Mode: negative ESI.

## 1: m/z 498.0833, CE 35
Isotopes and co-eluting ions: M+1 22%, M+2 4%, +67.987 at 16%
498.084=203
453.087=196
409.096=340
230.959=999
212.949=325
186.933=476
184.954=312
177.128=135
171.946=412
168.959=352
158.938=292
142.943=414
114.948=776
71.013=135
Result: Likely inorganic or metal-containing ion. Estimated probability 0.80. tR 8.2 min.

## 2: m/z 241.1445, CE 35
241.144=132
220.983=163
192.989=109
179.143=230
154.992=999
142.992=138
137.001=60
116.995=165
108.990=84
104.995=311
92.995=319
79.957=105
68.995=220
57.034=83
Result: C13H21O4-; most likely C13H22O4 as [M-H]-. No structure assigned. Much of the strong signal is not assigned to this ion. The spectrum may be mixed. tR 8.4 min.

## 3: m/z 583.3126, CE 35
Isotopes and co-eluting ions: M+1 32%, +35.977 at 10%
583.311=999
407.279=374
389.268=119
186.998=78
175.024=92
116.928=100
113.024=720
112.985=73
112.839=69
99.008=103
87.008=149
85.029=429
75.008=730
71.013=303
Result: Tentatively CC(CCC(=O)O)C1CCC2C3C(OC4OC(C(=O)O)C(O)C(O)C4O)C(O)C4CC(O)CCC4(C)C3CCC12C or a related isomer (C30H48O11, [M-H]-). Class: Steroids and steroid derivatives. Estimated probability 0.51. tR 8.4 min.
Candidates for C30H48O11 [M-H]-, with the chance of each: CC(CCC(=O)O)C1CCC2C3C(OC4OC(C(=O)O)C(O)C(O)C4O)C(O)C4CC(O)CCC4(C)C3CCC12C (0.14) | Cholic acid glucuronide, CC(CCC(=O)O)C1CCC2C3C(O)CC4CC(OC5OC(C(=O)O)C(O)C(O)C5O)CCC4(C)C3CC(O)C12C (0.05) | hyocholate 6-O-(beta-glucuronate), CC(CCC(=O)O)C1CCC2C3C(O)C(OC4OC(C(=O)O)C(O)C(O)C4O)C4CC(O)CCC4(C)C3CCC12C (0.04) | hyocholoyl-24-O-(beta-glucuronate), CC(CCC(=O)OC1OC(C(=O)O)C(O)C(O)C1O)C1CCC2C3C(O)C(O)C4CC(O)CCC4(C)C3CCC12C (0.04) | something else (0.73)
Peak assignments: 583.311 precursor | 407.279 C24H39O5- | 389.268 C24H37O4- | 175.024 C6H7O6- | 113.024 C5H5O3- | 99.008 C4H3O3- | 87.008 C3H3O3- | 85.029 C4H5O2- | 75.008 C2H3O3- | 71.013 C3H3O2-

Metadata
Species: Homo sapiens
Mass spectrometer: Thermo Orbitrap Fusion Lumos Tribrid
Sample: treatment: CD19 CAR T cell therapy; time: day 28 after CAR T infusion; method: reversed-phase negative; clinical group: leukemia, short-term responder to CD19 CAR T therapy; material: bone marrow serum; outcome: Short term responders
Study: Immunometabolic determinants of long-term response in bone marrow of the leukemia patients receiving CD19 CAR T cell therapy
